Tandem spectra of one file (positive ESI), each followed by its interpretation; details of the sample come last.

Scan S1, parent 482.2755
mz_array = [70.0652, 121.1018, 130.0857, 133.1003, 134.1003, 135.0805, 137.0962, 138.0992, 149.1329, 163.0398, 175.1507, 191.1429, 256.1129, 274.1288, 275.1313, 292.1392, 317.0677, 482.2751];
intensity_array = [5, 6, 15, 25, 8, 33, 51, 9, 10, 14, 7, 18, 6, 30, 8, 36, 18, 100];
Best ion formula, uncertain: C25H40NO8+. Retention 3.9 min.
Annotated peaks: 70.0652 C4H8N+; 121.1018 C9H13+; 130.0857 C6H12NO2+; 133.1003 C10H13+; 135.0805 C9H11O+; 137.0962 C9H13O+; 149.1329 C11H17+; 163.0398 C9H7O3+; 191.1429 C13H19O+; 256.1129 C19H14N+; 274.1288 C12H20NO6+; 292.1392 C12H22NO7+; 482.2751 C25H40NO8+ (precursor)

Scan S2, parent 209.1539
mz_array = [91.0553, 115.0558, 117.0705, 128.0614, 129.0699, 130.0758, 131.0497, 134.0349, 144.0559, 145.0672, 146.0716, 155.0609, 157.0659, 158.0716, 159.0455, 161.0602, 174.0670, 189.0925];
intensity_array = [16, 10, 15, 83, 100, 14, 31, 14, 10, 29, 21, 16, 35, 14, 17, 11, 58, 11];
Composition C13H21O2+; not identified further. Much of the strong signal is not assigned to this ion. Retention 4.0 min.

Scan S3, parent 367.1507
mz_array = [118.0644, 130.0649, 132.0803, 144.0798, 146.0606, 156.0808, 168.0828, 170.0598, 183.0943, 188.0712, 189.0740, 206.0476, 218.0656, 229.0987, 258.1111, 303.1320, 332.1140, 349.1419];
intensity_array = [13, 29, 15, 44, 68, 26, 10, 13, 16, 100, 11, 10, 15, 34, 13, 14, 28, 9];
Likely 1-beta-D-Glucopyranosyl-L-tryptophan, NC(Cc1cn(C2OC(CO)C(O)C(O)C2O)c2ccccc12)C(=O)O (C17H22N2O7, [M+H]+). Retention 0.7 min.
Annotated peaks: 118.0644 C8H8N+; 130.0649 C9H8N+ indolylmethyl (quinolinium); 132.0803 C9H10N+; 146.0606 C9H8NO+; 156.0808 C11H10N+; 170.0598 C11H8NO+; 188.0712 C11H10NO2+; 218.0656 C8H12NO6+; 303.1320 C13H21NO7+•; 332.1140 C17H18NO6+ (loss of H2O + NH3)
Structure candidates for C17H22N2O7 [M+H]+, most likely first: 1-beta-D-Glucopyranosyl-L-tryptophan, NC(Cc1cn(C2OC(CO)C(O)C(O)C2O)c2ccccc12)C(=O)O (71%); Tryptophan 2-C-mannoside, NC(Cc1c(C2OC(CO)C(O)C(O)C2O)[nH]c2ccccc12)C(=O)O (9%); something else (20%)

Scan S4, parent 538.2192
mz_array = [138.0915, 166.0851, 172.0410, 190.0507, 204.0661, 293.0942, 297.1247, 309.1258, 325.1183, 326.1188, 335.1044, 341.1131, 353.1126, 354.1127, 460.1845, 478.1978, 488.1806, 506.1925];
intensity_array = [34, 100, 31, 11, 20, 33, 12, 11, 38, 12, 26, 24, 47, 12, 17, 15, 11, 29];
Ion C28H32N3O8+, likely [M+H]+ of C28H31N3O8; structure open. Retention 4.5 min.
Annotated peaks: 138.0915 C8H12NO+; 190.0507 C10H8NO3+; 204.0661 C11H10NO3+; 293.0942 C20H11N3+•; 309.1258 C21H15N3+•; 325.1183 C18H17N2O4+; 341.1131 C18H17N2O5+; 353.1126 C19H17N2O5+; 460.1845 C23H28N2O8+•; 478.1978 C26H28N3O6+ (loss of C2H4O2); 488.1806 C27H26N3O6+ (loss of CH6O2); 506.1925 C27H28N3O7+ (loss of CH4O)

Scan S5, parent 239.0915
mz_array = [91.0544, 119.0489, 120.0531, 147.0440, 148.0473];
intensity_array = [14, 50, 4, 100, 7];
Ion C12H15O5+, likely [M+H]+ of C12H14O5; structure open. Retention 3.3 min.
Annotated peaks: 91.0544 C7H7+; 119.0489 C8H7O+; 147.0440 C9H7O2+ (loss of C3H8O3)
Structure candidates for C12H14O5 [M+H]+, most likely first: C=C1C(=C)C2OC1C(C(=O)OC)C2C(=O)OC (6%); dimethyl 2-benzyl-2-hydroxypropanedioate, COC(=O)C(O)(Cc1ccccc1)C(=O)OC (3%); COC(=O)C1C2C=CC(C2C=O)C1C(=O)OC (3%); something else (88%)

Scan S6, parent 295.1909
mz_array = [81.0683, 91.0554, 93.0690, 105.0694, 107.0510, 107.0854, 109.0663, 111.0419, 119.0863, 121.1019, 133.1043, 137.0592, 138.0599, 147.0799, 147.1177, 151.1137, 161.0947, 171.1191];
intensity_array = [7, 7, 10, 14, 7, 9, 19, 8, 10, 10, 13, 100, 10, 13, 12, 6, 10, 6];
Best ion formula, uncertain: C17H27O4+. This spectrum alone may not be enough to confirm it. Retention 5.8 min.
Annotated peaks: 93.0690 C7H9+; 105.0694 C8H9+; 107.0854 C8H11+; 119.0863 C9H11+; 121.1019 C9H13+; 137.0592 C8H9O2+; 147.0799 C10H11O+; 147.1177 C11H15+

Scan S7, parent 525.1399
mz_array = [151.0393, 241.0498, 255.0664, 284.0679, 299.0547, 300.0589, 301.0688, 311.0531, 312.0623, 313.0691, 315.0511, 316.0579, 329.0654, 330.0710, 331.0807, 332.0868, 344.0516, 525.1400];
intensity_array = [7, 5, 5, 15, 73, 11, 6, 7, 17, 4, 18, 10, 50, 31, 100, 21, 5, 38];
Ion C27H25O11+, likely [M+H]+ of C27H24O11; structure open. Retention 5.3 min.
Annotated peaks: 151.0393 C8H7O3+; 241.0498 C14H9O4+; 284.0679 C16H12O5+•; 299.0547 C16H11O6+; 312.0623 C17H12O6+•; 315.0511 C16H11O7+; 329.0654 C17H13O7+; 331.0807 C17H15O7+; 525.1400 C27H25O11+ (precursor)
Structure candidates for C27H24O11 [M+H]+, most likely first: COc1cc(C(=O)C(CO)Oc2c(OC)cc(-c3cc(=O)c4c(O)cc(O)cc4o3)cc2OC)ccc1O (in silico) (20%); something else (80%)

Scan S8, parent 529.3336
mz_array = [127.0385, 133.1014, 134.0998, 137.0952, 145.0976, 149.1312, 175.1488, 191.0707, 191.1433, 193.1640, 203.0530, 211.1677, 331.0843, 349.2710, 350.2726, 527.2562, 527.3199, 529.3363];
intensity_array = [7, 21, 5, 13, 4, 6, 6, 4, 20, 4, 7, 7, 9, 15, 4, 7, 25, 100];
Mass differences fit C6H12O6 to 349.2710. By mass alone: 145.0976 C6H13N2O2+, 133.1014 C10H13+. Retention 4.9 min.

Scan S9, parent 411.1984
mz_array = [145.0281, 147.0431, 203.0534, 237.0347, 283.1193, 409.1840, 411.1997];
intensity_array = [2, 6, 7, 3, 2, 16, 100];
Composition C19H32NaO8+; not identified further. A better scan would help confirm this. Retention 3.3 min.

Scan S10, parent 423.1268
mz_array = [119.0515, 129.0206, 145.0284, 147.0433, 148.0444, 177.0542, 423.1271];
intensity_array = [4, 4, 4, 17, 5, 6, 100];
[M+Na]+ of C18H24O10; a weak lead is Regaloside A, O=C(C=Cc1ccc(O)cc1)OCC(O)COC1OC(CO)C(O)C(O)C1O or something close to it. Retention 3.3 min.
Annotated peaks: 145.0284 C9H5O2+; 147.0433 C9H7O2+; 177.0542 C10H9O3+; 423.1271 C18H24NaO10+ (precursor)
Structure candidates for C18H24O10 [M+Na]+, most likely first: Regaloside A, O=C(C=Cc1ccc(O)cc1)OCC(O)COC1OC(CO)C(O)C(O)C1O (19%); Regaloside H, O=C(C=Cc1ccc(O)cc1)OC(CO)COC1OC(CO)C(O)C(O)C1O (7%); Regaloside D, O=C(C=Cc1ccc(O)cc1)OCC(CO)OC1OC(CO)C(O)C(O)C1O (6%); something else (68%)

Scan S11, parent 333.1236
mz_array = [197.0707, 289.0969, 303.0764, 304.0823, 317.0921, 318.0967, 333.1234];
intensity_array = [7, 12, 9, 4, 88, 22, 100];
Ion C20H17N2O3+, likely [M+H]+ of C20H16N2O3; structure open. Retention 3.7 min.
Annotated peaks: 197.0707 C12H9N2O+; 289.0969 C18H13N2O2+ (loss of C2H4O); 303.0764 C18H11N2O3+ (loss of C2H6); 317.0921 C19H13N2O3+ (loss of CH4); 333.1234 C20H17N2O3+ (precursor)

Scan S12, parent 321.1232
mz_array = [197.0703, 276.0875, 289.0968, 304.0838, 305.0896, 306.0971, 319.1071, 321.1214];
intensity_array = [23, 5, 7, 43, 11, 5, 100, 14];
Best ion formula, uncertain: C19H17N2O3+. Retention 5.1 min.

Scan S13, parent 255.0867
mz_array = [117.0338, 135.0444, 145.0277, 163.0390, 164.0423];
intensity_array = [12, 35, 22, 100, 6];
Tentatively O=C(C=Cc1ccc(O)c(O)c1)OCC(O)CO (C12H14O6, [M+H]+). Likely class: Cinnamic acids and derivatives. Retention 3.0 min.
Annotated peaks: 117.0338 C8H5O+; 135.0444 C8H7O2+; 145.0277 C9H5O2+; 163.0390 C9H7O3+ (loss of C3H8O3)
Structure candidates for C12H14O6 [M+H]+, most likely first: O=C(C=Cc1ccc(O)c(O)c1)OCC(O)CO (60%); O=C(C=Cc1ccc(O)c(O)c1)OC(CO)CO (13%); something else (27%)

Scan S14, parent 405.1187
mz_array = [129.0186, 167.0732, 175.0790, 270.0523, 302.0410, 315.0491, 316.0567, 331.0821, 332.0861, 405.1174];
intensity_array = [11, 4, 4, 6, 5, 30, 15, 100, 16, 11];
Ion C20H21O9+, likely [M+H]+ of C20H20O9; structure open. Likely class: Flavonoids. Retention 4.8 min.
Annotated peaks: 129.0186 C5H5O4+; 315.0491 C16H11O7+ (loss of C4H10O2); 331.0821 C17H15O7+ (loss of C3H6O2); 405.1174 C20H21O9+ (precursor)

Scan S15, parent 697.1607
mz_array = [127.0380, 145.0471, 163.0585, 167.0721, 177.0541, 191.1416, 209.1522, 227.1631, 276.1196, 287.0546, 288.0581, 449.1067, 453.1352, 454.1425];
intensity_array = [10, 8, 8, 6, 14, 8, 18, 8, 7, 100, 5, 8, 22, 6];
Ion C30H33O19+, likely [M+H]+ of C30H32O19; structure open. Retention 3.5 min.
Annotated peaks: 177.0541 C10H9O3+; 287.0546 C15H11O6+; 449.1067 C21H21O11+
Structure candidates for C30H32O19 [M+H]+, most likely first: Luteolin 7-O-(6''-O-malonyl)-diglucoside, O=C(O)CC(=O)OCC1OC(OCC2OC(Oc3cc(O)c4c(=O)cc(-c5ccc(O)c(O)c5)oc4c3)C(O)C(O)C2O)C(O)C(O)C1O (10%); something else (90%)

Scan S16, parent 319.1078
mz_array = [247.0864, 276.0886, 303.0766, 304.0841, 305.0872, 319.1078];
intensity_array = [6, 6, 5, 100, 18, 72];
Best ion formula, uncertain: C19H15N2O3+. Retention 3.3 min.
Annotated peaks: 247.0864 C16H11N2O+ (loss of C3H4O2); 303.0766 C18H11N2O3+ (loss of CH4); 304.0841 C18H12N2O3+•; 319.1078 C19H15N2O3+ (precursor)

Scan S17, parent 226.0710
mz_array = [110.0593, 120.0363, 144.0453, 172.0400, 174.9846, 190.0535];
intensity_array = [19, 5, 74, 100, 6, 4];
Ion C10H12NO5+, likely [M+H]+ of C10H11NO5; structure open. Retention 1.7 min.
Annotated peaks: 110.0593 C6H8NO+; 144.0453 C9H6NO+ (loss of CH6O4); 172.0400 C10H6NO2+ (loss of 3 H2O)
Structure candidates for C10H11NO5 [M+H]+, most likely first: O=C(O)CC(O)C(=O)Nc1ccccc1O (in silico) (9%); 4-(2,3-dihydroxyphenyl)imino-3-hydroxybutanoic acid, O=C(O)CC(O)C=Nc1cccc(O)c1O (7%); 4-amino-4-deoxychorismic acid, C=C(OC1C=C(C(=O)O)C=CC1N)C(=O)O (6%); something else (78%)

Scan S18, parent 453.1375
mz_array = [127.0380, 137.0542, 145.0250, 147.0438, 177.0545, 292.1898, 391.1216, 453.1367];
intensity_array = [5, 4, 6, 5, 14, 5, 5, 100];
Best ion formula, uncertain: C19H26NaO11+. Retention 3.5 min.

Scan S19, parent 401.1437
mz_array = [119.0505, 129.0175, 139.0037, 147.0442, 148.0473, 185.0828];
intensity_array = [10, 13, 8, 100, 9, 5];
[M+H]+ of C18H24O10; a weak lead is Regaloside A, O=C(C=Cc1ccc(O)cc1)OCC(O)COC1OC(CO)C(O)C(O)C1O or something close to it. Retention 1.3 min.
Annotated peaks: 129.0175 C5H5O4+; 147.0442 C9H7O2+
Structure candidates for C18H24O10 [M+H]+, most likely first: O=C(C=Cc1cccc(O)c1)OCC(O)COC1OC(CO)C(O)C(O)C1O (22%); Regaloside H, O=C(C=Cc1ccc(O)cc1)OC(CO)COC1OC(CO)C(O)C(O)C1O (12%); Regaloside A, O=C(C=Cc1ccc(O)cc1)OCC(O)COC1OC(CO)C(O)C(O)C1O (9%); coumaroyl 3-galactosyl-glycerol, O=C(C=Cc1ccc(O)cc1)C(O)C(O)COC1OC(CO)C(O)C(O)C1O (9%); something else (48%)

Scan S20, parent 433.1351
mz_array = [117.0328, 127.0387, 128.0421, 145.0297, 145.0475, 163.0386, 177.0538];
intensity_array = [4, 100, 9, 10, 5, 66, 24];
[M+H]+ of C18H24O12; a weak lead is Licoagroside B, Cc1occc(=O)c1OC1OC(COC(=O)CC(C)(O)CC(=O)O)C(O)C(O)C1O or something close to it. Likely class: Saccharolipids. Another ion of the same compound would help confirm this. Retention 3.0 min.
Annotated peaks: 117.0328 C8H5O+; 127.0387 C6H7O3+; 163.0386 C9H7O3+; 177.0538 C10H9O3+

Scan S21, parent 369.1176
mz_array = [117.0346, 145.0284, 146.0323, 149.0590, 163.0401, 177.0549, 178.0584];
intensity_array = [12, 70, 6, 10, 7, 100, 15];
Tentatively 3-O-Feruloylquinic acid, COc1cc(C=CC(=O)OC2CC(O)(C(=O)O)CC(O)C2O)ccc1O (C17H20O9, [M+H]+). Retention 2.3 min.
Annotated peaks: 117.0346 C8H5O+; 145.0284 C9H5O2+; 149.0590 C9H9O2+; 177.0549 C10H9O3+
Structure candidates for C17H20O9 [M+H]+, most likely first: 3-O-Feruloylquinic acid, COc1cc(C=CC(=O)OC2CC(O)(C(=O)O)CC(O)C2O)ccc1O (69%); COc1ccc(C=CC(=O)OC2CC(O)(C(=O)O)CC(O)C2O)cc1O (8%); 4-Feruloylquinic acid, COc1cc(C=CC(=O)OC2C(O)CC(O)(C(=O)O)CC2O)ccc1O (4%); something else (19%)

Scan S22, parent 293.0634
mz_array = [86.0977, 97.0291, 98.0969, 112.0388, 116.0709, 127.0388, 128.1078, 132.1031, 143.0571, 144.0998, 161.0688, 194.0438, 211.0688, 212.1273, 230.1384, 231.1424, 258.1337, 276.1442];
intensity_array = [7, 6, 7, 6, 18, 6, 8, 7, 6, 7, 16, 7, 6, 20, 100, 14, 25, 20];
By mass alone: 127.0388 C6H7O3+, 116.0709 C5H10NO2+. Retention 0.3 min.

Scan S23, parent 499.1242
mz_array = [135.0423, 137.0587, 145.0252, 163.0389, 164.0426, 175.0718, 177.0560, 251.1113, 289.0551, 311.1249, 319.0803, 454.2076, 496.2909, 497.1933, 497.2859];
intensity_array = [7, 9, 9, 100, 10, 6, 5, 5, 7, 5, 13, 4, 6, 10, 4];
Ion C25H23O11+, likely [M+H]+ of C25H22O11; structure open. Retention 4.0 min.
Annotated peaks: 163.0389 C9H7O3+; 289.0551 C11H13O9+; 319.0803 C16H15O7+
Structure candidates, most likely first: 3,4-Dicaffeoyl-1,5-quinolactone, O=C(C=Cc1ccc(O)c(O)c1)OC1CC2(O)CC(OC2=O)C1OC(=O)C=Cc1ccc(O)c(O)c1 as [M+H]+ (7%); Isochlorogenic acid A, O=C(C=Cc1ccc(O)c(O)c1)OC1CC(O)(C(=O)O)CC(OC(=O)C=Cc2ccc(O)c(O)c2)C1O as [M+H-H2O]+ (6%); something else (87%)

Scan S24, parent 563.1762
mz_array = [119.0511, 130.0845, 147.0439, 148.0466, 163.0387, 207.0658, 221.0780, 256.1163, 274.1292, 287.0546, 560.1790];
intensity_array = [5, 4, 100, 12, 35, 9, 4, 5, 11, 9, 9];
Ion C27H31O13+, likely [M+H]+ of C27H30O13; structure open. Retention 3.8 min.
Annotated peaks: 147.0439 C9H7O2+; 163.0387 C9H7O3+; 207.0658 C11H11O4+; 287.0546 C15H11O6+

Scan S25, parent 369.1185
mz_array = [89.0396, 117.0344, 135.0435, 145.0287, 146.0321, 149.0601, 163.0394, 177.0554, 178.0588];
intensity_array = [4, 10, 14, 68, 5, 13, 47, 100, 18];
Tentatively 3-O-Feruloylquinic acid, COc1cc(C=CC(=O)OC2CC(O)(C(=O)O)CC(O)C2O)ccc1O (C17H20O9, [M+H]+). Retention 2.0 min.
Annotated peaks: 89.0396 C7H5+; 117.0344 C8H5O+; 135.0435 C8H7O2+; 145.0287 C9H5O2+; 149.0601 C9H9O2+; 163.0394 C9H7O3+; 177.0554 C10H9O3+
Structure candidates for C17H20O9 [M+H]+, most likely first: 3-O-Feruloylquinic acid, COc1cc(C=CC(=O)OC2CC(O)(C(=O)O)CC(O)C2O)ccc1O (69%); COc1ccc(C=CC(=O)OC2CC(O)(C(=O)O)CC(O)C2O)cc1O (8%); 4-Feruloylquinic acid, COc1cc(C=CC(=O)OC2C(O)CC(O)(C(=O)O)CC2O)ccc1O (4%); something else (19%)

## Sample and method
Source given for the study: food metagenome
Acquired on: maXis
Preparation in this study: Ethanol extraction of food samples; C18 reversed-phase UHPLC, Bruker maXis Impact QTOF, positive-mode data-dependent LC-MS/MS.
This injection: extract: ethanol; food description: timothy grass pellets 32; method: C18 RP-UHPLC, positive mode LC-MS/MS, Bruker maXis Impact; material: Grain_mixtures_zoo_foods_other_plant
Dataset: GFOP - Food - Plate22 grain complex
